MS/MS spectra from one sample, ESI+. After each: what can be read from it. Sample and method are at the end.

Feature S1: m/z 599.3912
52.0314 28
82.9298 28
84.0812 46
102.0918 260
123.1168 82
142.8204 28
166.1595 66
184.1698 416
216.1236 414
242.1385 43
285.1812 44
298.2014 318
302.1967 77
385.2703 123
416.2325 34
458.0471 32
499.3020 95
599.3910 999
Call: By mass alone: 166.1595 C11H20N+, 123.1168 C9H15+, 102.0918 C5H12NO+, 84.0812 C5H10N+. Candidate ion formulas, none certain: C31H55N2O9+ 0.24. Observed at 1.9 min.

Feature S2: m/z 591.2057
60.8898 17
150.0565 20
150.8893 19
152.8031 20
175.0368 35 C8H8NaO3+
204.0989 17
219.0627 44 C10H12NaO4+
232.0707 158 C11H13NaO4+•
351.1043 149 C15H20NaO8+
363.1054 19 C16H20NaO8+
365.1218 96
381.1187 23 C18H21O9+
429.1527 155 C21H26NaO8+ loss of C6H10O5
591.2057 999 C27H36NaO13+ (precursor)
Call: Tentatively Citrusin B, COc1cc(C(O)C(CO)Oc2c(OC)cc(C=CCO)cc2OC)ccc1OC1OC(CO)C(O)C(O)C1O or a related isomer (C27H36O13, [M+Na]+). Observed at 4.1 min.
Ranked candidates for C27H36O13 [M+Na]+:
Citrusin B, COc1cc(C(O)C(CO)Oc2c(OC)cc(C=CCO)cc2OC)ccc1OC1OC(CO)C(O)C(O)C1O: 60%
not listed: 40%

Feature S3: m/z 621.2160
82.9334 36
185.0426 64 C6H10NaO5+
205.0474 42 C9H10NaO4+
232.0712 135 C11H13NaO4+•
233.0785 67 C11H14NaO4+
334.3938 148
357.2327 43
381.1176 82
395.1317 75 C17H24NaO9+
398.2304 43 C21H34O7+•
411.1363 46
422.4154 45
459.1624 136 C22H28NaO9+ loss of C6H10O5
559.5280 43
621.2155 999 C28H38NaO14+ (precursor)
Call: Ion formula C28H38NaO14+; adduct and structure open. Observed at 4.2 min.
Ranked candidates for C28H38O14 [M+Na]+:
COc1cc(C=CCO)cc(OC)c1OC(CO)C(O)c1cc(OC)c(OC2OC(CO)C(O)C(O)C2O)c(OC)c1: 16%
not listed: 84%

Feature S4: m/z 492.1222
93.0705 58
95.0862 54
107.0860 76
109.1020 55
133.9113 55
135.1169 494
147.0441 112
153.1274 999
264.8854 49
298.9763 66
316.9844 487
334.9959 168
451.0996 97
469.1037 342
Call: By mass alone: 135.1169 C10H15+, 109.1020 C8H13+, 107.0860 C8H11+, 95.0862 C7H11+, 93.0705 C7H9+. Observed at 4.1 min.

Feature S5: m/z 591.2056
79.0605 46
82.9299 43
232.0715 167 C11H13NaO4+•
299.1033 45
316.1932 55
334.3809 103
345.3423 51
351.1056 112 C15H20NaO8+
429.1533 130 C21H26NaO8+ loss of C6H10O5
504.0693 52
539.2900 56
591.2044 999 C27H36NaO13+ (precursor)
Call: Tentative composition C27H36NaO13+. Observed at 4.1 min.

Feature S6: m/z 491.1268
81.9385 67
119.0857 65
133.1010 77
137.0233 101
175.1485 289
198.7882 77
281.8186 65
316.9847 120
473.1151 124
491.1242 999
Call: Neutral losses: H2O to 473.1151. By mass alone: 133.1010 C10H13+, 119.0857 C9H11+. Candidate ion formulas, none certain: C16H27O17+ 0.38; C27H24O7P+ 0.12. Observed at 4.6 min.

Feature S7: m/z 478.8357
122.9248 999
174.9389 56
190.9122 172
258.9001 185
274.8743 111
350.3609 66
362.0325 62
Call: Reads as inorganic or metal-containing ion. Observed at 1.8 min.

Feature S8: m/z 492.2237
122.0968 119
147.0442 999 C9H7O2+
200.1282 237 C10H18NO3+
275.0915 134 C15H15O5+
346.1651 182 C19H24NO5+ loss of C6H10O4
492.2234 858 C25H34NO9+ (precursor)
Call: Tentative composition C25H34NO9+. A better scan would help confirm this. Observed at 4.0 min.

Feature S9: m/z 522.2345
122.0968 86
177.0549 999 C10H9O3+
182.1180 41 C10H16NO2+
200.1287 163 C10H18NO3+
305.1029 50 C16H17O6+
334.4009 76
376.1761 304 C20H26NO6+ loss of C6H10O4
522.2343 583 C26H36NO10+ (precursor)
Call: Ion formula C26H36NO10+; adduct and structure open. A better scan would help confirm this. Observed at 4.1 min.

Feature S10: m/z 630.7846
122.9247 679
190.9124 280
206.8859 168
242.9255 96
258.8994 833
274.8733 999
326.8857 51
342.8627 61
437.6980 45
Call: Reads as inorganic or metal-containing ion. Observed at 1.8 min.

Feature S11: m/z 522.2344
122.0968 94
177.0548 999 C10H9O3+
200.1283 190 C10H18NO3+
305.1032 44 C16H17O6+
376.1756 303 C20H26NO6+ loss of C6H10O4
522.2341 581 C26H36NO10+ (precursor)
Call: Tentative composition C26H36NO10+. A better scan would help confirm this. Observed at 4.1 min.

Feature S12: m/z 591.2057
51.0576 21
71.0074 23
128.1662 25
175.0367 33 C8H8NaO3+
219.0627 45 C10H12NaO4+
219.7822 31
232.0717 151 C11H13NaO4+•
334.4128 86
351.1055 129 C15H20NaO8+
365.1198 96 C16H22NaO8+
422.4547 35
422.5144 29
429.1526 101 C21H26NaO8+ loss of C6H10O5
455.0038 32
476.7529 31
591.2054 999 C27H36NaO13+ (precursor)
Call: Tentatively Citrusin B, COc1cc(C(O)C(CO)Oc2c(OC)cc(C=CCO)cc2OC)ccc1OC1OC(CO)C(O)C(O)C1O or a related isomer (C27H36O13, [M+Na]+). Likely class: Lignan glycosides. Observed at 4.1 min.
Ranked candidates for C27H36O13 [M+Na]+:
Citrusin B, COc1cc(C(O)C(CO)Oc2c(OC)cc(C=CCO)cc2OC)ccc1OC1OC(CO)C(O)C(O)C1O: 56%
not listed: 44%

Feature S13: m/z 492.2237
122.0968 98
147.0442 999 C9H7O2+
182.1178 41 C10H16NO2+
200.1284 219 C10H18NO3+
275.0918 129 C15H15O5+
346.1648 166 C19H24NO5+ loss of C6H10O4
492.2233 910 C25H34NO9+ (precursor)
Call: Tentative composition C25H34NO9+. A better scan would help confirm this. Observed at 4.1 min.

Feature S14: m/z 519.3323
149.0601 73 C9H9O2+
173.1326 278 C13H17+
175.1483 110 C13H19+
191.1431 291 C13H19O+
201.1272 88 C14H17O+
203.1434 283 C14H19O+
205.1586 174 C14H21O+
209.1538 481 C13H21O2+
217.1225 65 C14H17O2+
219.1384 766 C14H19O2+
219.1728 185
221.1539 326 C14H21O2+
299.0620 106
437.3048 201 C29H41O3+ loss of CH6O4
455.3147 125 C29H43O4+ loss of CH2O2 + H2O
457.3307 81 C29H45O4+ loss of CH2O3
473.3265 999 C29H45O5+ loss of CH2O2
519.3331 112 C30H47O7+ (precursor)
Call: Tentatively CC1(C)CCC2(C(=O)O)CCC3(C)C(=CCC4C5(C)CC(O)C(O)C(C)(C(=O)O)C5CCC43C)C2C1O or a related isomer (C30H46O7, [M+H]+). Observed at 4.7 min.

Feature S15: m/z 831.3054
185.0421 70 C6H10NaO5+
189.0526 314 C9H10NaO3+
352.1125 321 C15H21NaO8+•
444.1763 117
591.2081 43
606.2288 999
669.2537 111
831.3043 680 C39H52NaO18+ (precursor)
Call: Ion C39H52NaO18+, likely [M+Na]+ of C39H52O18; structure open. Likely class: Lignan glycosides. A better scan would help confirm this. Observed at 4.7 min.

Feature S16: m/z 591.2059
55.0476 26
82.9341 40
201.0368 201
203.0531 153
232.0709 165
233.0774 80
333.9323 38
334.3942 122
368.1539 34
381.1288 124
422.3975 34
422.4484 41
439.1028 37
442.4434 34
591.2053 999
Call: Ion formula C27H36NaO13+; adduct and structure open. A better scan would help confirm this. Observed at 4.4 min.

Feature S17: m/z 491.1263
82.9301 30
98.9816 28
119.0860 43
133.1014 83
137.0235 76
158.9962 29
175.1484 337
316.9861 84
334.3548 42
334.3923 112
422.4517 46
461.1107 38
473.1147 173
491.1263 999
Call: Neutral losses: H2O to 473.1147. By mass alone: 133.1014 C10H13+, 119.0860 C9H11+. Observed at 4.6 min.

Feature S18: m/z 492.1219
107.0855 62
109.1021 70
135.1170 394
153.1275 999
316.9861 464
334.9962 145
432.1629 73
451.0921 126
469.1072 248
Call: By mass alone: 135.1170 C10H15+, 109.1021 C8H13+, 107.0855 C8H11+. Observed at 4.1 min.

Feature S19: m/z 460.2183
55.0551 15 C4H7+
83.0498 64 C5H7O+
85.0290 15 C4H5O2+
94.0653 14 C6H8N+
120.0812 55 C8H10N+
138.0915 103 C8H12NO+
156.1022 11 C8H14NO2+
194.1177 35 C11H16NO2+
198.1134 19 C10H16NO3+
238.1438 86 C13H20NO3+
256.1534 18 C13H22NO4+
271.3017 14
298.1653 237 C15H24NO5+ loss of C6H10O5
300.1445 27 C14H22NO6+ loss of C7H12O4
334.4056 28
400.1972 47 C19H30NO8+ loss of C2H4O2
422.4012 14
460.2182 999 C21H34NO10+ (precursor)
Call: Ion C21H34NO10+, likely [M+H]+ of C21H33NO10; structure open. Observed at 3.5 min.

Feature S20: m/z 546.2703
82.9290 8
84.0814 110 C5H10N+
136.1124 20 C9H14N+
147.0441 8 C9H7O2+
182.8478 6
236.1644 45 C14H22NO2+
300.1577 10
334.3299 9
334.3637 12
334.4124 10
400.2122 123 C23H30NO5+ loss of C6H10O4
446.2181 35 C24H32NO7+ loss of C5H8O2
546.2715 999 C29H40NO9+ (precursor)
Call: Tentative composition C29H40NO9+. Observed at 4.7 min.

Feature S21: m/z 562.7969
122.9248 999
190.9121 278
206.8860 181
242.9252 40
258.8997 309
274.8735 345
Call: Reads as inorganic or metal-containing ion. Observed at 1.8 min.

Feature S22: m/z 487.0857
150.9948 26
185.0425 190 C6H10NaO5+
324.0241 68 C15H9NaO7+•
325.0315 296 C15H10NaO7+ loss of C6H10O5
487.0854 999 C21H20NaO12+ (precursor)
Call: Tentatively Hyperoside, O=c1c(OC2OC(CO)C(O)C(O)C2O)c(-c2ccc(O)c(O)c2)oc2cc(O)cc(O)c12 or a related isomer (C21H20O12, [M+Na]+). Observed at 4.5 min.
Ranked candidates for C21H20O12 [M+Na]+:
Hyperoside, O=c1c(OC2OC(CO)C(O)C(O)C2O)c(-c2ccc(O)c(O)c2)oc2cc(O)cc(O)c12: 65%
Isoquercitroside, O=c1c(OC2OC(C(O)CO)C(O)C2O)c(-c2ccc(O)c(O)c2)oc2cc(O)cc(O)c12: 8%
not listed: 27%

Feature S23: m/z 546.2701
61.9732 8
84.0814 106 C5H10N+
136.1120 16 C9H14N+
183.1537 9
236.1647 39 C14H22NO2+
278.0997 9
300.1613 18
302.3283 9
347.0299 9
400.2117 128 C23H30NO5+ loss of C6H10O4
400.7216 8
404.8644 10
446.2176 32 C24H32NO7+ loss of C5H8O2
546.2709 999 C29H40NO9+ (precursor)
Call: Tentative composition C29H40NO9+. Observed at 4.7 min.

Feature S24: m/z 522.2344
122.0967 95
177.0548 999 C10H9O3+
200.1283 195 C10H18NO3+
305.1018 44 C16H17O6+
376.1757 292 C20H26NO6+ loss of C6H10O4
522.2339 487 C26H36NO10+ (precursor)
Call: Tentative composition C26H36NO10+. A better scan would help confirm this. Observed at 4.1 min.

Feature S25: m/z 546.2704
84.0814 103 C5H10N+
93.8661 6
136.1124 17 C9H14N+
143.9950 6
147.0443 7 C9H7O2+
236.1650 39 C14H22NO2+
300.1613 11
334.3925 20
400.2124 126 C23H30NO5+ loss of C6H10O4
433.0980 7
446.2205 37
521.5613 7
546.2711 999 C29H40NO9+ (precursor)
Call: Tentative composition C29H40NO9+. Observed at 4.7 min.

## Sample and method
Organism: Petasites hybridus
Mass spectrometer: Orbitrap Fusion
Material: stem
Setting: botanical garden, adult live plants
Dataset: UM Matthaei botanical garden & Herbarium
